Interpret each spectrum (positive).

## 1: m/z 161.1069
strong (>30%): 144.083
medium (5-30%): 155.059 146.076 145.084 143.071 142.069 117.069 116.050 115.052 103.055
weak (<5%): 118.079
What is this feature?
Tentative composition C10H13N2+. Another ion of the same compound would help confirm this. RT 75 s.

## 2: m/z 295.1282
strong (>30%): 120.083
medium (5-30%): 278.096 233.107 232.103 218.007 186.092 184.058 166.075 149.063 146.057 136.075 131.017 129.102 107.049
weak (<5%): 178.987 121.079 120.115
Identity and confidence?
C14H19N2O5+; most likely C14H18N2O5 as [M+H]+. No structure assigned. Some main peaks are unassigned, so the spectrum may be mixed. RT 89 s.

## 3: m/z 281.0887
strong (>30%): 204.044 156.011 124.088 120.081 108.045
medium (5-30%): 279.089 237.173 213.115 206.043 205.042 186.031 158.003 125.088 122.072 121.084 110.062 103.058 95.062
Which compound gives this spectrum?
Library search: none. No formula scored well. Small ions: 120.081 C8H10N+, 95.062 C5H7N2+. Commonly read as 120.081 (phenylalanine immonium), though other structures fit. RT 162 s.

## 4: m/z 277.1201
strong (>30%): 120.081 [C8H10N+]
medium (5-30%): 257.161 246.126 215.019 207.106 204.044 202.136 186.091 [C12H12NO+ (C2H5NO3 lost)] 167.074 166.089 156.011 136.072 124.085 121.072 108.045 [C6H6NO+] 107.051 [C7H7O+] 103.050 [C3H7N2O2+]
weak (<5%): 160.083
What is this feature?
C14H17N2O4+; most likely C14H16N2O4 as [M+H]+. No structure assigned. This scan alone may not settle the call. RT 168 s.

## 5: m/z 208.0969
strong (>30%): 120.081 [C8H10N+ phenylalanine immonium]
medium (5-30%): 121.085 103.055 [C8H7+]
weak (<5%): 166.078
What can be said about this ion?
[M+H]+ of C11H13NO3, probably N-acetylphenylalanine, CC(=O)NC(Cc1ccccc1)C(=O)O. RT 171 s.
Structure candidates for C11H13NO3 [M+H]+, most likely first: N-acetylphenylalanine, CC(=O)NC(Cc1ccccc1)C(=O)O 90%; other 10%

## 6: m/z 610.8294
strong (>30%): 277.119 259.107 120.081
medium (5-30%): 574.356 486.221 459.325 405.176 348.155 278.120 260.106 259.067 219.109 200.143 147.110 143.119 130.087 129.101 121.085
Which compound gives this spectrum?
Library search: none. No formula scored well. Small ions: 143.119 C7H15N2O+, 120.081 C8H10N+. Commonly read as 120.081 (phenylalanine immonium), though other structures fit. RT 197 s.

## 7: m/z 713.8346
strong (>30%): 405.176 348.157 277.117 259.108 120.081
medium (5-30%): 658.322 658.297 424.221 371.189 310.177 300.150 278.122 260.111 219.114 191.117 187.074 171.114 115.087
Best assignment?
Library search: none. No formula scored well. Small ions: 120.081 C8H10N+, 115.087 C5H11N2O+. Commonly read as 120.081 (phenylalanine immonium), though other structures fit. RT 217 s.

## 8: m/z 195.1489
strong (>30%): 195.149 [precursor] 166.110 151.086 [C8H11N2O+ (C3H8 lost)]
medium (5-30%): 180.130 167.121 165.100 154.072 152.082 139.121 137.074 136.050 135.044 124.097 123.096 111.093 [C6H11N2+ (C5H8O lost)] 107.052 95.062
weak (<5%): 155.070
What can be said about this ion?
Tentative composition C11H19N2O+. The call may need more than this one scan. RT 245 s.

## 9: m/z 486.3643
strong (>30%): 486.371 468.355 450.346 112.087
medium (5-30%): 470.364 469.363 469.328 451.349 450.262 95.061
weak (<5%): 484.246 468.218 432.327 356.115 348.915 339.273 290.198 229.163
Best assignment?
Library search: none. Tentative formulas, best first: C24H48N5O5+ 0.17; C27H49N3NaO3+ 0.08. Losses from the precursor: H2O to 468.355, 2 H2O to 450.346. Small ions: 95.061 C5H7N2+. RT 264 s.

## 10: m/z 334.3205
strong (>30%): 334.319 [precursor] 317.292 305.294 [C20H37N2+ (CH3N lost)]
medium (5-30%): 318.296 306.298 252.260 240.267 135.092 [C8H11N2+] 95.059 [C5H7N2+]
weak (<5%): 307.313 [C20H39N2+ (HCN lost)] 241.273 186.152 136.089 124.085 123.083 121.077 [C7H9N2+] 109.079 107.066
Annotation?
Tentative composition C21H40N3+. This scan alone may not settle the call. RT 292 s.

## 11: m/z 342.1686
strong (>30%): 342.168 [precursor] 296.163 [C19H22NO2+ (CH2O2 lost)] 213.094
medium (5-30%): 297.164 296.101 279.129 254.121 241.102 [C19H13+] 239.090 228.101 [C14H14NO2+] 226.085 [C14H12NO2+] 151.078 137.060 [C8H9O2+]
weak (<5%): 327.083 324.154 280.148 240.100 214.093
Identity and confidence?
Tentative composition C20H24NO4+. RT 301 s.

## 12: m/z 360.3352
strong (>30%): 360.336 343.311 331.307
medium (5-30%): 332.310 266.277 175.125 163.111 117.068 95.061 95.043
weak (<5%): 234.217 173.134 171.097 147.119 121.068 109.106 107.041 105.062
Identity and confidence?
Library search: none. No formula scored well. Losses from the precursor: NH3 to 343.311. Small ions: 95.061 C5H7N2+. RT 304 s.

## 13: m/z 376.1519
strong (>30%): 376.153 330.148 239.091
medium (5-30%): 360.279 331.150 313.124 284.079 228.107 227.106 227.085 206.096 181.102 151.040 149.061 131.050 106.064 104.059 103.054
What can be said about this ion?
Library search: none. No formula scored well. Losses from the precursor: CH2O2 to 330.148. RT 306 s.

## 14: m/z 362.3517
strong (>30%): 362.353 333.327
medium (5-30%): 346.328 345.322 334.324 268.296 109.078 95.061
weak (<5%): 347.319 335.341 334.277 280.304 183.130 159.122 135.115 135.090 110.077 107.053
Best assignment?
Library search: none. No formula scored well. Losses from the precursor: C2H4 to 334.324. Small ions: 95.061 C5H7N2+. RT 320 s.

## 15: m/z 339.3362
strong (>30%): 339.335 [precursor] 322.309 [C21H40NO+ (NH3 lost)]
medium (5-30%): 323.312 322.255 266.243 254.239 237.220 [C16H29O+] 219.211 210.185 [C13H24NO+] 149.139 137.137 135.117 [C10H15+] 122.105 121.099 109.099 105.068 103.124 [C5H15N2+] 95.073
Identity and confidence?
Probably FA 17:1 amide of putrescine, C21H42N2O, as [M+H]+. RT 322 s.

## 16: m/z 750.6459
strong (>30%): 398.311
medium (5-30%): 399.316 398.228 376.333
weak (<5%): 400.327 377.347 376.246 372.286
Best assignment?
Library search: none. Tentative formulas, best first: C41H89N3O6P+ 0.10. RT 344 s.

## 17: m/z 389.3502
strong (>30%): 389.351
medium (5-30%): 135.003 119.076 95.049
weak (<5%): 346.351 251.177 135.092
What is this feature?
Composition C23H46N2NaO+; not identified further. Another ion of the same compound would help confirm this. RT 347 s.

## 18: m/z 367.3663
strong (>30%): 367.366 [precursor] 350.341 [C23H44NO+ (NH3 lost)]
medium (5-30%): 351.344 265.251 [C18H33O+] 247.241 135.118 [C10H15+] 121.099 109.100 [C8H13+] 103.125
weak (<5%): 294.273 163.150 149.134 [C11H17+] 123.121 111.118 [C8H15+] 111.079 107.082 97.100 95.088
Identity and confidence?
C23H47N2O+; most likely C23H46N2O as [M+H]+. No structure assigned. RT 348 s.

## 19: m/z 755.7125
strong (>30%): 390.351 389.348 [C23H46N2NaO+]
medium (5-30%): 550.259 399.313 398.346 [C27H44NO+] 398.307 391.351 390.303 389.277
weak (<5%): 425.215 411.232 315.015
Annotation?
C46H92N4NaO2+; most likely C23H46N2O as [2M+Na]+. No structure assigned. Another ion of the same compound would help confirm this. RT 350 s.

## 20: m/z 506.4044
strong (>30%): 506.404 [precursor] 104.106 [C5H14NO+]
medium (5-30%): 462.371 [C27H48N3O3+ (CH4N2 lost)] 462.333 256.273 184.076 [C12H10NO+] 181.026 158.967 135.004 132.100 105.112 104.062 103.039 [C4H7O3+]
weak (<5%): 164.927
What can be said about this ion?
Tentative composition C28H52N5O3+. Another ion of the same compound would help confirm this. RT 351 s.

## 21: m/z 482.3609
strong (>30%): 184.074 [C5H15NO4P+] 104.108 [C5H14NO+]
medium (5-30%): 482.358 [precursor] 185.076 125.000 [C2H6O4P+]
weak (<5%): 105.109
What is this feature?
Probably LPC O-16:0, C24H52NO6P, as [M+H]+. RT 360 s.

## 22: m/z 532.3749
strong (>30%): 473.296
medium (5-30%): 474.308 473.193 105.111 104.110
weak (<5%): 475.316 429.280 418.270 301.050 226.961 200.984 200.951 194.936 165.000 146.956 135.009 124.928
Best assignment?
Tentative composition C26H56NNaO6P+. This scan alone may not settle the call. RT 394 s.

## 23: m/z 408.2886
strong (>30%): 408.290 [precursor] 344.290 [C21H39NNaO+ (CH4OS lost)]
medium (5-30%): 393.264 345.290 246.180 218.152 [C12H21NNaO+] 192.135 [C10H19NNaO+] 136.074 [C6H11NNaO+] 122.060 [C7H8NO+]
weak (<5%): 394.274 [C21H41NNaO2S+ (CH2 lost)] 344.226 274.191 232.163 219.163 164.106 155.056 150.094 [C6H16NOS+] 108.046 [C6H6NO+]
What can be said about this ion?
C22H43NNaO2S+; most likely C22H43NO2S as [M+Na]+. No structure assigned. Another ion of the same compound would help confirm this. RT 403 s.

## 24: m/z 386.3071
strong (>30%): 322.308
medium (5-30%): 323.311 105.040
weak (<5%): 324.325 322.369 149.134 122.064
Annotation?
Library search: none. Tentative formulas, best first: C25H40NO2+ 0.23. RT 404 s.

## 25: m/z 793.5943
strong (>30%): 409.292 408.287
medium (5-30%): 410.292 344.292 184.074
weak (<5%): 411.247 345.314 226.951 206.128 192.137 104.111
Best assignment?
Tentative composition C44H86N2NaO4S2+. Another ion of the same compound would help confirm this. RT 404 s.

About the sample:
Source given for the study: animalia
Acquired on: maXis
Preparation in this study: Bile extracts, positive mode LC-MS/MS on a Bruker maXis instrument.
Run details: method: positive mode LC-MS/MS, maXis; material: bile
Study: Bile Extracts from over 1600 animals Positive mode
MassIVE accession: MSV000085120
